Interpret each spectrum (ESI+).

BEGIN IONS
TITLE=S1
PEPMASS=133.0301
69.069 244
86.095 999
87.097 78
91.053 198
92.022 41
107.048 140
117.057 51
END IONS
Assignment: Small ions: 69.069 C5H9+. No formula scored well. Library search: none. Retention 22 s.

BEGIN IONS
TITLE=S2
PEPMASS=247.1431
84.962 55
118.065 231 C8H8N+
142.067 55
143.068 120
144.079 225 C10H10N+
146.059 999 C9H8NO+
147.061 84
170.059 56 C11H8NO+ loss of C3H11NO
188.070 410 C11H10NO2+ loss of C3H9N
END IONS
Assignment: Ion formula probably C14H19N2O2+. A better scan would help confirm this. Retention 81 s.

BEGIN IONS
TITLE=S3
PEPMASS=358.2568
67.054 53 C5H7+
81.069 357 C6H9+
85.029 80
85.067 41
95.084 949 C7H11+
96.090 58
137.131 719 C10H17+
138.134 56
144.099 273 C7H14NO2+
145.105 41
155.141 538 C10H19O+
156.146 58
160.987 115
163.079 68
178.998 64
179.142 61 C12H19O+
299.182 114 C16H27O5+ loss of C3H9N
358.256 999 C19H36NO5+ (precursor)
END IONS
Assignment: Likely formula C19H35NO5 ([M+H]+, ion C19H36NO5+). Retention 274 s.

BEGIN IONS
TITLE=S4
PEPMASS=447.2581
93.070 37
105.032 274 C7H5O+
114.062 36
137.045 158
149.021 201 C8H5O3+
149.057 999 C9H9O2+
150.062 190
151.064 34
152.057 33
162.919 40
193.084 48 C11H13O3+
445.317 87
447.253 34 C22H39O9+ (precursor)
END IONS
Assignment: Ion formula probably C22H39O9+. Retention 301 s.

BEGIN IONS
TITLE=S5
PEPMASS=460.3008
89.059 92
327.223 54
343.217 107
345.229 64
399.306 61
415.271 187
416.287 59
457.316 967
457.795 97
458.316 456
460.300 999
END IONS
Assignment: Precursor loses CH3NO to 415.271. Small ions: 89.059 C4H9O2+. No formula scored well. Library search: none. Retention 432 s.

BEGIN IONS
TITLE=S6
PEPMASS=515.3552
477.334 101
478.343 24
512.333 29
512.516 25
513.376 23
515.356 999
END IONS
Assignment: Ranked ion formulas (unconfirmed): C28H51O8+ 0.09. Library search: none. Retention 443 s.

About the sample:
Organism: Homo sapiens
Instrument: maXis
Treatment: after probiotic supplement
Method: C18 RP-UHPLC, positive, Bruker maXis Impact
Material: vaginal swab
Clinical group: pregnant
Title: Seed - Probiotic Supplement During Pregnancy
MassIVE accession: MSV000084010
